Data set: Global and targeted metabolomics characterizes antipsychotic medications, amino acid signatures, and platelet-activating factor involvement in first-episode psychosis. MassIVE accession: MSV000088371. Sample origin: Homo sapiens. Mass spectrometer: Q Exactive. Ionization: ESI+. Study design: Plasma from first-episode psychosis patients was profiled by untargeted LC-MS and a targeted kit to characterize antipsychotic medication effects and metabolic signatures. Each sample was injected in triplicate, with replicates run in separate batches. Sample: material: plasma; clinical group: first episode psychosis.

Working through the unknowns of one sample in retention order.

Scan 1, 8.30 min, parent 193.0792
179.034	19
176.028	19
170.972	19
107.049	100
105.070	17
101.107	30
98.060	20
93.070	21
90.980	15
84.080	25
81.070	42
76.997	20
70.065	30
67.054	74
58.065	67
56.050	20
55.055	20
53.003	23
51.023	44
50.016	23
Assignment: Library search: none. No confident formula. Low-mass fragments fit 105.070 C8H9+, 93.070 C7H9+, 81.070 C6H9+, 67.054 C5H7+, 56.050 C3H6N+, 55.055 C4H7+, 51.023 C4H3+.

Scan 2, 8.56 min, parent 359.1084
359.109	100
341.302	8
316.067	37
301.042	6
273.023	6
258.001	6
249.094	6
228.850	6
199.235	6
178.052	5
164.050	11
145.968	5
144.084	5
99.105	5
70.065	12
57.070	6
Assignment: Ion C18H20ClN4S+, likely [M+H]+ of C18H19ClN4S; structure open.
Assigned peaks: 57.070: C4H9+; 70.065: C4H8N+; 144.084: C7H14NS+; 258.001: C13H7ClN2S+•; 316.067: C16H15ClN3S+; 359.109: C18H20ClN4S+ (precursor)

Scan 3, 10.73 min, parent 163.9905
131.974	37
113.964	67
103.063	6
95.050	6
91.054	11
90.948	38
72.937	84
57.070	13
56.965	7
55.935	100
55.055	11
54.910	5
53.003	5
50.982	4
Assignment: Reads as inorganic or metal-containing ion.

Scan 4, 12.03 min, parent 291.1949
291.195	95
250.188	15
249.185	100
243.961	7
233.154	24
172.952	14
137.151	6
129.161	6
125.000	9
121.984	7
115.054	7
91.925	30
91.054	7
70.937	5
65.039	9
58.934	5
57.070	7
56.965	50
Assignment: Best ion formula, uncertain: C18H27O3+.
Assigned peaks: 57.070: C4H9+; 65.039: C5H5+; 91.054: C7H7+; 115.054: C9H7+; 233.154: C15H21O2+; 249.185: C16H25O2+; 291.195: C18H27O3+ (precursor)

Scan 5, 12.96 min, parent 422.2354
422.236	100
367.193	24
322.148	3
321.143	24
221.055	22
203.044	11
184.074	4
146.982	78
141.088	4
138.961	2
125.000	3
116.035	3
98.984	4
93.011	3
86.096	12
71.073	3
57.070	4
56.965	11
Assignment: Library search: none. No confident formula. Low-mass fragments fit 86.096 C5H12N+, 57.070 C4H9+.

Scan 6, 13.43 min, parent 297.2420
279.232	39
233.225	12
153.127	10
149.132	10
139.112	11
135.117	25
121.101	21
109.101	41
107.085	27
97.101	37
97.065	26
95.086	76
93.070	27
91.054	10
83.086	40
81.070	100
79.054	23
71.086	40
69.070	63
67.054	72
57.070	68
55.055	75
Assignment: A weak lead: FA 18:1;O2, C18H34O4, [M+H-H2O]+.
Assigned peaks: 55.055: C4H7+; 57.070: C4H9+; 67.054: C5H7+; 69.070: C5H9+; 71.086: C5H11+; 79.054: C6H7+; 81.070: C6H9+; 83.086: C6H11+; 91.054: C7H7+; 93.070: C7H9+; 95.086: C7H11+; 97.065: C6H9O+; 97.101: C7H13+; 107.085: C8H11+; 109.101: C8H13+; 121.101: C9H13+; 135.117: C10H15+; 139.112: C9H15O+; 149.132: C11H17+; 153.127: C10H17O+; 233.225: C17H29+; 279.232: C18H31O2+

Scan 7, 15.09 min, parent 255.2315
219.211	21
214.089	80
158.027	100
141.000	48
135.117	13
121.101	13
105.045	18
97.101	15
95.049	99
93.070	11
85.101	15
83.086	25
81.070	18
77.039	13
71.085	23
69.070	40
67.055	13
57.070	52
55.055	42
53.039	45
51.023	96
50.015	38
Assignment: Ion formula C16H31O2+; adduct and structure open.
Assigned peaks: 50.015: C4H2+•; 51.023: C4H3+; 53.039: C4H5+; 55.055: C4H7+; 57.070: C4H9+; 67.055: C5H7+; 69.070: C5H9+; 71.085: C5H11+; 77.039: C6H5+; 81.070: C6H9+; 83.086: C6H11+; 85.101: C6H13+; 93.070: C7H9+; 95.049: C6H7O+; 97.101: C7H13+; 121.101: C9H13+; 135.117: C10H15+; 219.211: C16H27+
